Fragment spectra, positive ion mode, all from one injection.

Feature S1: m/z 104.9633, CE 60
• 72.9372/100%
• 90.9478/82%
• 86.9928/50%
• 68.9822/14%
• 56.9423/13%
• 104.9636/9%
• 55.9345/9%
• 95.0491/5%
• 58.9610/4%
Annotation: Likely inorganic or metal-containing ion. Estimated probability 0.80. Retention 846 s.

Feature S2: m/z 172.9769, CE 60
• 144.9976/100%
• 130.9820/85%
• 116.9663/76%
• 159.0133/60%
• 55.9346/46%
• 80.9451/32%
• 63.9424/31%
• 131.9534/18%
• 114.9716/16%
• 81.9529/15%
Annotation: Likely inorganic or metal-containing ion. Estimated probability 0.80. The spectrum may be mixed. Retention 847 s.

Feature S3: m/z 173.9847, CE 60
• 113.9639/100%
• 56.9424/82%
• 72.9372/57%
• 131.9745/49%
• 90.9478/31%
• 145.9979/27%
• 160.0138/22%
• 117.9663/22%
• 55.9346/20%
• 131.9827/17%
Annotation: Likely inorganic or metal-containing ion. Estimated probability 0.80. Retention 848 s.

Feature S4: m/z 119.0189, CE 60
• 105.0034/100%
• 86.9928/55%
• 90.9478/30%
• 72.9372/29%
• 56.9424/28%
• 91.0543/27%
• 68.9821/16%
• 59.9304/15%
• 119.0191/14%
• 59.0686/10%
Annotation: Reads as magnesium adduct ion (MgC2H7O4+). Estimated probability 0.82. The spectrum may be mixed. Retention 848 s.

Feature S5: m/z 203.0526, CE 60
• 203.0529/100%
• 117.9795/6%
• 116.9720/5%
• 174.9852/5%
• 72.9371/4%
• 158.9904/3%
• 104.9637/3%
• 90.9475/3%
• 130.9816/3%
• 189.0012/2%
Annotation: Ion formula probably C6H12NaO6+. A better scan would help confirm this. Retention 848 s.

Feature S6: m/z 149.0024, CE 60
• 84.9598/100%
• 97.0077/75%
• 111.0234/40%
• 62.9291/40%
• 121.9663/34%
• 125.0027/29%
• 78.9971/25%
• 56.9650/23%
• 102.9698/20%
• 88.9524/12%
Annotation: No confident match or formula. The spectrum may be mixed. Retention 849 s.

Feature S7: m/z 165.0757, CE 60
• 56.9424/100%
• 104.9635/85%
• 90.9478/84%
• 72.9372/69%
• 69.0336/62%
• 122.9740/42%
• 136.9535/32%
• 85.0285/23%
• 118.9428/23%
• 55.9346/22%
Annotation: Ion C6H13O5+, likely [M+H]+ of C6H12O5; structure open. Some main peaks are unassigned, so the spectrum may be mixed. The spectrum may be mixed. Retention 849 s.

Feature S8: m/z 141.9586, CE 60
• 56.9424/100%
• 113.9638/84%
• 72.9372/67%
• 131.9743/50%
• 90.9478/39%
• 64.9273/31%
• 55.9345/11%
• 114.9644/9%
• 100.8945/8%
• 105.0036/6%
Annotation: Likely inorganic or metal-containing ion. Estimated probability 0.80. Retention 849 s.

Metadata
Species: Cormus domestica
MS platform: Thermo Q Exactive Orbitrap
Method: positive mode, data-dependent top5 MS2
Time: T2 (ripening stage 2)
Material: fruit
Extract: ethanol:water 4:1
Run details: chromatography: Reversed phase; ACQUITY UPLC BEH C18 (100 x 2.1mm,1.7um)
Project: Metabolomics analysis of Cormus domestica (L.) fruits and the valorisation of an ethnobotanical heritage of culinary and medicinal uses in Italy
